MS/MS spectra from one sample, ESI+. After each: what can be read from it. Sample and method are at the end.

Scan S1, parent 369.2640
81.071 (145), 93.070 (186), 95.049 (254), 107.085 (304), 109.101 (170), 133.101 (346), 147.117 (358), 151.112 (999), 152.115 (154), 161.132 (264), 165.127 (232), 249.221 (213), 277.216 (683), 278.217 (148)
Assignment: Probably MG 18:3;O, C21H36O5, as [M+H]+. (p = 0.72). Retention time: 6.4 min.

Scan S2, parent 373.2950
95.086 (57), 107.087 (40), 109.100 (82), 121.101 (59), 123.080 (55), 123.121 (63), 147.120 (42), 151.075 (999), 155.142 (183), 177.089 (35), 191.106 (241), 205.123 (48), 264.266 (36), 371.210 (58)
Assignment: Fragments with one fitting formula: 121.101 C9H13+, 95.086 C7H11+. Tentative formulas, best first: C21H41O5+ (score 0.60, explains 66%). If right, neutral C21H40O5, [M+H]+. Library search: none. Retention time: 7.0 min.

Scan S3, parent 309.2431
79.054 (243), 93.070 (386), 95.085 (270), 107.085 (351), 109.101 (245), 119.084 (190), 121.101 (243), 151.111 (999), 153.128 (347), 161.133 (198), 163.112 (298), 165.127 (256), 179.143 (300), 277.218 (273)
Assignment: Neutral losses: CH4O to 277.218. Ion C19H33O3+, likely [M+H]+ of C19H32O3; structure open. (p = 0.89). Retention time: 7.7 min.

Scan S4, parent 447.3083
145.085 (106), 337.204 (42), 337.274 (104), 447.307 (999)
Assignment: Ion formula probably C25H44NaO5+. Retention time: 8.8 min.

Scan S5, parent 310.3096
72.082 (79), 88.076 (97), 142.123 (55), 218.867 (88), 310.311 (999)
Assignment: Ion formula probably C20H40NO+. (p = 0.51). Retention time: 8.9 min.
Structure candidates for C20H39NO [M+H]+, most likely first: 1-Hexadecanoylpyrrolidine, CCCCCCCCCCCCCCCC(=O)N1CCCC1, p=0.39; none of these, p=0.61

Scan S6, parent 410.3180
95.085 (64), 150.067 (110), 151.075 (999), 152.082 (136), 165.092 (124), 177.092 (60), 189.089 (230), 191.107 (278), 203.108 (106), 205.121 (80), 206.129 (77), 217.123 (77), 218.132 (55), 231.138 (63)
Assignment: No formula scored well. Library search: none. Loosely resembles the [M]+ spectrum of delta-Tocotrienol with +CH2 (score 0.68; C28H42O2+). Retention time: 9.4 min.

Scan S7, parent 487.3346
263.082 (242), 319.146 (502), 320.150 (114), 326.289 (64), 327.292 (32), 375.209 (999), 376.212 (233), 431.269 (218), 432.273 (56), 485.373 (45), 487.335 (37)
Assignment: Neutral losses: C4H8 to 431.269. Ion C30H48O3P+, likely [M+H]+ of C30H47O3P; structure open. A better scan would help confirm this. (p = 0.91). Retention time: 9.5 min.
Structure candidates for C30H47O3P [M+H]+, most likely first: CCP(=O)(Oc1ccc(C(C)(C)C)cc1C(C)(C)C)Oc1ccc(C(C)(C)C)cc1C(C)(C)C (in silico), p=0.07; bis(2,4-ditert-butyl-6-methylphenyl) hydrogen phosphite, Cc1cc(C(C)(C)C)cc(C(C)(C)C)c1OP(O)Oc1c(C)cc(C(C)(C)C)cc1C(C)(C)C, p=0.06; bis(2,4-ditert-butylphenyl) ethyl phosphite, CCOP(Oc1ccc(C(C)(C)C)cc1C(C)(C)C)Oc1ccc(C(C)(C)C)cc1C(C)(C)C, p=0.04; bis(2,6-ditert-butyl-4-methylphenyl) hydrogen phosphite, Cc1cc(C(C)(C)C)c(OP(O)Oc2c(C(C)(C)C)cc(C)cc2C(C)(C)C)c(C(C)(C)C)c1, p=0.04; none of these, p=0.79

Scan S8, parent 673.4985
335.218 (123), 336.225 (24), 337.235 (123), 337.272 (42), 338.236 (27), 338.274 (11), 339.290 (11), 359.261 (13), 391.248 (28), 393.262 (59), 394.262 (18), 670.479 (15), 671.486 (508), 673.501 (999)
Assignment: Ion formula probably C39H70NaO7+. Retention time: 9.6 min.

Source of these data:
Organism or sample type: Mus musculus
MS platform: impact
Method: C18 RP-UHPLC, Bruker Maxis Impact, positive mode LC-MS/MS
Tags: GNPS, Metabolomics, mus musculus
MassIVE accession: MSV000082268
